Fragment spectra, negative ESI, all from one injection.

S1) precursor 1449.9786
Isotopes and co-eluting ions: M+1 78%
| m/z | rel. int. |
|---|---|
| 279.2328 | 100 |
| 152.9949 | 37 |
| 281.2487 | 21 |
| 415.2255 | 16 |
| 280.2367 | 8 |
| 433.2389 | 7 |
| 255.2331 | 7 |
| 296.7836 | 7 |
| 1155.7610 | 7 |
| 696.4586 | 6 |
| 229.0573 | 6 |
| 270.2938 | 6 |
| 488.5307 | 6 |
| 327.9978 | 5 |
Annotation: Best ion formula, uncertain: C81H143O17P2-. A better scan would help confirm this. Observed at 14.1 min.

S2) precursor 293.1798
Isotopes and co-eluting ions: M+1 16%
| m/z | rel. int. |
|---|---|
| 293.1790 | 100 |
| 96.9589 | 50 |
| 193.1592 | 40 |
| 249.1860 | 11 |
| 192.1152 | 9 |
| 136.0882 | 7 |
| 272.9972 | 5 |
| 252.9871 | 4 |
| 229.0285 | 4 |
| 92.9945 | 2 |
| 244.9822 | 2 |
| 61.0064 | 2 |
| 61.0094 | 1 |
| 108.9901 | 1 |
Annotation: Likely formula C14H30O4S ([M-H]-, ion C14H29O4S-). Observed at 14.1 min.

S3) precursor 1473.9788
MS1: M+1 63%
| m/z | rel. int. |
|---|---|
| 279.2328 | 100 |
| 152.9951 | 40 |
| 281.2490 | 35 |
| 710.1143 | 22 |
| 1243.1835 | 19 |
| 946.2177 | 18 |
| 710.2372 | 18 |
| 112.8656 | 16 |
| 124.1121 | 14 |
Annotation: Best ion formula, uncertain: C81H144NaO17P2-. Another ion of the same compound would help confirm this. Observed at 14.2 min.

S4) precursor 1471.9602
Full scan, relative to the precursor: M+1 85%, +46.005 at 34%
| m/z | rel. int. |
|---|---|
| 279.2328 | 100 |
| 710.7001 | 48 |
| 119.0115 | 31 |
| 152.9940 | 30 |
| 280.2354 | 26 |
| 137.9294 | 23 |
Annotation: Likely formula C81H144O17P2 ([M+Na-2H]-, ion C81H142NaO17P2-). Class: Glycerophospholipids. Another ion of the same compound would help confirm this. Observed at 14.2 min.
Assigned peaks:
  119.0115 C5H4NaO2-
  152.9940 CH7NaO5P-
  279.2328 C16H32NaO2-

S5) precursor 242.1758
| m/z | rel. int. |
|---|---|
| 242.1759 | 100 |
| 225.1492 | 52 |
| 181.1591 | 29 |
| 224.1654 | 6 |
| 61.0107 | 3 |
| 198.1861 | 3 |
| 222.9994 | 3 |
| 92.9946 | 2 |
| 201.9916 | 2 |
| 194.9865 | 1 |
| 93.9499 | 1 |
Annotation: Best ion formula, uncertain: C13H24NO3-. This spectrum alone may not be enough to confirm it. Observed at 14.2 min.

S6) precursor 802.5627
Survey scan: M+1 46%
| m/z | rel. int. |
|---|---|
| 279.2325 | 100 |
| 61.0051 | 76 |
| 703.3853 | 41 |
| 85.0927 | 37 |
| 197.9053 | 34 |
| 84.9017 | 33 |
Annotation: Best ion formula, uncertain: C43H81NO10P-. Much of the strong signal is not assigned to this ion. Observed at 14.2 min.

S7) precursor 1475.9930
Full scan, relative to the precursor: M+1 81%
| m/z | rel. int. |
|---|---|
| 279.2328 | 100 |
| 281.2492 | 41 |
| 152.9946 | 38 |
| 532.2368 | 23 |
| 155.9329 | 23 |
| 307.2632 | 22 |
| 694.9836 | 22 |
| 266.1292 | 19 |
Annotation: Best ion formula, uncertain: C83H145O17P2-. A better scan would help confirm this. Observed at 14.3 min.

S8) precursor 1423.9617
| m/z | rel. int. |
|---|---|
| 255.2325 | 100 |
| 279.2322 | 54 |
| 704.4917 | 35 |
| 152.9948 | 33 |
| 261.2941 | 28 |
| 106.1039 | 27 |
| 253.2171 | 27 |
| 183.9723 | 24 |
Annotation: Best ion formula, uncertain: C79H141O17P2-. A better scan would help confirm this. Observed at 14.3 min.

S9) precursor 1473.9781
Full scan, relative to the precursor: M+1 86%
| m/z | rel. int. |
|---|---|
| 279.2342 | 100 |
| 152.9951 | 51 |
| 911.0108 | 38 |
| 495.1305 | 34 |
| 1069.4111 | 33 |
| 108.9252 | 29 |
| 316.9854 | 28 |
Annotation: Best ion formula, uncertain: C81H144NaO17P2-. Another ion of the same compound would help confirm this. Observed at 14.3 min.

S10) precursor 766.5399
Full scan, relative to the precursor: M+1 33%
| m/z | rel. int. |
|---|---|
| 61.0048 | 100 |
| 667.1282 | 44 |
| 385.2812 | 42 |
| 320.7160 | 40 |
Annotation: Best ion formula, uncertain: C43H77NO8P-. A better scan would help confirm this. Much of the strong signal is not assigned to this ion. Observed at 14.4 min.

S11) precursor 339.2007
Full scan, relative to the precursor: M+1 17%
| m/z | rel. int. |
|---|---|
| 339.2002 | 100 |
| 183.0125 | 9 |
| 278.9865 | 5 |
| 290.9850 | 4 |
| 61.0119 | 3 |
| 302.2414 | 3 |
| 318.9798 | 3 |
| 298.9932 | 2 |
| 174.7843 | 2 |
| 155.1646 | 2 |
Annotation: Likely formula C19H32O3S ([M-H]-, ion C19H31O3S-). Observed at 14.5 min.

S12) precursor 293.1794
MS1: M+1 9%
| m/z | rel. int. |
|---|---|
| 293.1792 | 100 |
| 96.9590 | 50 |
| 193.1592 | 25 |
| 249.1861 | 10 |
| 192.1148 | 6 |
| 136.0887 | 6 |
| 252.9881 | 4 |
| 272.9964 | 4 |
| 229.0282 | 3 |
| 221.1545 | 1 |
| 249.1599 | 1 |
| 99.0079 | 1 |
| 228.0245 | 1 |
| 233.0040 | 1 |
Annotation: Likely formula C14H30O4S ([M-H]-, ion C14H29O4S-). Observed at 14.5 min.

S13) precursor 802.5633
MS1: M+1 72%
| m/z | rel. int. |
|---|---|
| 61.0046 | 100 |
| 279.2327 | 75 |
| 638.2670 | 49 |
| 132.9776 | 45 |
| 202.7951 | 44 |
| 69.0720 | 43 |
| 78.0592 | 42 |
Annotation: Composition C43H81NO10P-; not identified further. A better scan would help confirm this. Observed at 14.5 min.

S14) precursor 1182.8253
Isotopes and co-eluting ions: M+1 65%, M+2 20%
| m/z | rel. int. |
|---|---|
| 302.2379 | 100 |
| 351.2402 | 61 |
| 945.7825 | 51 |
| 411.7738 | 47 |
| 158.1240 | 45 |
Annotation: Best ion formula, uncertain: C62H108N11O11-. Another ion of the same compound would help confirm this. Observed at 14.5 min.
Assigned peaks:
  302.2379 C19H30N2O-•

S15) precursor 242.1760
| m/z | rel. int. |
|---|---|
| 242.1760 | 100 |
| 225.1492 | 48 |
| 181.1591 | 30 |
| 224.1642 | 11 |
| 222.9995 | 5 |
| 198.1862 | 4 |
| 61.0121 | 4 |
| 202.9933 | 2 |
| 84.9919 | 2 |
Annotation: Composition C13H24NO3-; not identified further. A better scan would help confirm this. Observed at 14.5 min.

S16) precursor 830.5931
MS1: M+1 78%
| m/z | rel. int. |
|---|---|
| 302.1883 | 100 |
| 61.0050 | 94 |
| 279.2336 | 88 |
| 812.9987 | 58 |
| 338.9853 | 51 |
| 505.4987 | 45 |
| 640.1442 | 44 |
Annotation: Best ion formula, uncertain: C45H85NO10P-. Observed at 14.6 min.

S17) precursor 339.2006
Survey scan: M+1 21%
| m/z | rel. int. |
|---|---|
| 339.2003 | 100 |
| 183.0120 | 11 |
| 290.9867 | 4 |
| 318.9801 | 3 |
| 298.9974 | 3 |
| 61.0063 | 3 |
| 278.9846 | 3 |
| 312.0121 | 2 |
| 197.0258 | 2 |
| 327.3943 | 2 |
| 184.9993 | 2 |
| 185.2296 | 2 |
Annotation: Likely formula C19H32O3S ([M-H]-, ion C19H31O3S-). Observed at 14.6 min.

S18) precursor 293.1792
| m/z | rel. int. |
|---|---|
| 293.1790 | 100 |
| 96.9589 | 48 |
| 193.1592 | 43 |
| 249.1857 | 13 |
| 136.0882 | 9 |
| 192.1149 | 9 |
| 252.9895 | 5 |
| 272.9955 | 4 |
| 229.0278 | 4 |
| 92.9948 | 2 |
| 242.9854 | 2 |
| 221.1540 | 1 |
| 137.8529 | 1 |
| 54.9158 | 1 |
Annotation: Likely formula C14H30O4S ([M-H]-, ion C14H29O4S-). Observed at 14.7 min.

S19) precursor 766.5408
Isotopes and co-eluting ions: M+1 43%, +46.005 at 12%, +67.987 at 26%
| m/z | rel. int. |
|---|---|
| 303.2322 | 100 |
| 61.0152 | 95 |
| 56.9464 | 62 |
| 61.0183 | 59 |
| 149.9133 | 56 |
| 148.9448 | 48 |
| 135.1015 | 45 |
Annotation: Best ion formula, uncertain: C43H77NO8P-. Much of the strong signal is not assigned to this ion. Observed at 14.8 min.

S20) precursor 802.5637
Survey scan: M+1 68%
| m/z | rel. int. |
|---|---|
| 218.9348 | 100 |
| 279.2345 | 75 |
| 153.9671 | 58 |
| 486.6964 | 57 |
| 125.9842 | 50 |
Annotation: A weak lead: PC 34:2, C42H80NO8P, [M+HCOO]-. A better scan would help confirm this. Observed at 14.8 min.
Assigned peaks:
  125.9842 C4NO4-
  279.2345 C18H31O2-

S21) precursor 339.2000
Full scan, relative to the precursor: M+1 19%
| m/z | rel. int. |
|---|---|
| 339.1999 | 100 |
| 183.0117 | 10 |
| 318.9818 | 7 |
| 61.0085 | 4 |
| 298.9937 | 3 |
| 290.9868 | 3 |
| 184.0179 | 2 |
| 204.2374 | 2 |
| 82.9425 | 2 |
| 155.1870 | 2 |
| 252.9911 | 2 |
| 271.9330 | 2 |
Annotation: Likely formula C19H32O3S ([M-H]-, ion C19H31O3S-). Observed at 15.0 min.

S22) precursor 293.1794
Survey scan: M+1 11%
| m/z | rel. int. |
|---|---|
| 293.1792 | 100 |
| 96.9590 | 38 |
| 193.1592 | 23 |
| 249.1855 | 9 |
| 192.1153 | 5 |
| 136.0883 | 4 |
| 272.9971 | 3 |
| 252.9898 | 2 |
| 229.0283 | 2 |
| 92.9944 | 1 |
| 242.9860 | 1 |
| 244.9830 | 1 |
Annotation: Likely formula C14H30O4S ([M-H]-, ion C14H29O4S-). Observed at 15.0 min.

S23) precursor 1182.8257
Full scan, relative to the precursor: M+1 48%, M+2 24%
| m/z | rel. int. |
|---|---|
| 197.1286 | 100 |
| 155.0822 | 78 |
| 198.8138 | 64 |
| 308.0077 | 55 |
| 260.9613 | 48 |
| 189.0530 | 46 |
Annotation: Best ion formula, uncertain: C62H108N11O11-. Another ion of the same compound would help confirm this. Observed at 15.1 min.
Assigned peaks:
  155.0822 C5H9N5O-•

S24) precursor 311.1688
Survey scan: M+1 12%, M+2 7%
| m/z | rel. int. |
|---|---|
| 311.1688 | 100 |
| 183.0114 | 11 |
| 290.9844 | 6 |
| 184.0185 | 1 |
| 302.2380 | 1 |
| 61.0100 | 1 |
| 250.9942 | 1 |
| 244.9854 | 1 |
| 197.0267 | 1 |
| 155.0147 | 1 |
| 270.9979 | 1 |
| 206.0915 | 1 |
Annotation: Composition C17H27O3S-; not identified further. Observed at 15.1 min.

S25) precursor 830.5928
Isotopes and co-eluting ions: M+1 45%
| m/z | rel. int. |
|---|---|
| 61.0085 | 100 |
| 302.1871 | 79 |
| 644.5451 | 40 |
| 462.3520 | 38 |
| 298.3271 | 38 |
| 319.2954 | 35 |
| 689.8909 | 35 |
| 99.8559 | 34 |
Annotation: Best ion formula, uncertain: C45H85NO10P-. Observed at 15.2 min.

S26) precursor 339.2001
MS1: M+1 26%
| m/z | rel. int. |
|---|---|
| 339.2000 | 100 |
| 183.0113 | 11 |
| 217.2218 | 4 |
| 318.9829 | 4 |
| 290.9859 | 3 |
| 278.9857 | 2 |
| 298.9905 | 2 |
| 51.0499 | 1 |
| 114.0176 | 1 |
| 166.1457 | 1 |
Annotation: Likely formula C19H32O3S ([M-H]-, ion C19H31O3S-). Observed at 15.2 min.

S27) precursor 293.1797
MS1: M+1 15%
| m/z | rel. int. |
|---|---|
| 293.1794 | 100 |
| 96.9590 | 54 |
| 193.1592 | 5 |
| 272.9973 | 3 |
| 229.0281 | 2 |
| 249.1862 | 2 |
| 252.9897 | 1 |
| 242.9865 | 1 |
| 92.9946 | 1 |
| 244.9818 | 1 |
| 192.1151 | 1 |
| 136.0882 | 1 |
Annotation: Likely formula C14H30O4S ([M-H]-, ion C14H29O4S-). Observed at 15.2 min.

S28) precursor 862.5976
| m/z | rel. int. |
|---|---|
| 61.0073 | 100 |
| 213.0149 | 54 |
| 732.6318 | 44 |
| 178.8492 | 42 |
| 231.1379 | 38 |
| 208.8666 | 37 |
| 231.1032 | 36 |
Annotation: Best ion formula, uncertain: C49H85NO9P-. Observed at 15.3 min.

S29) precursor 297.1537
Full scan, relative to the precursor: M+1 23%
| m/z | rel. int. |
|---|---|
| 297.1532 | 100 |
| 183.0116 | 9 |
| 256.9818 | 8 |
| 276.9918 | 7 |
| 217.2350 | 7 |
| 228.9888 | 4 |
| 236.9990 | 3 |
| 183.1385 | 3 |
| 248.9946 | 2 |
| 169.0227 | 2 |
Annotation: Likely formula C16H26O3S ([M-H]-, ion C16H25O3S-). Observed at 15.3 min.

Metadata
Sample origin: Mus musculus
Acquired on: Thermo Q Exactive HF-X Orbitrap
Study design: Mice carrying the p53 K316P mutation, which shifts p53 toward the cytoplasm, show higher liver lipid levels. Liver lipidomics compared four wild type and four K316P mutant mice to probe the mechanism.
Strain: C57BL/6J
Method: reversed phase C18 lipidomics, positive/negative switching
Material: liver
Extract: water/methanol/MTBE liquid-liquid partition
Genotype: p53 K316P mutant
Study: p53 K316P mutation results in increased liver triglyceride levels and increased rates of de novo lipogenesis.
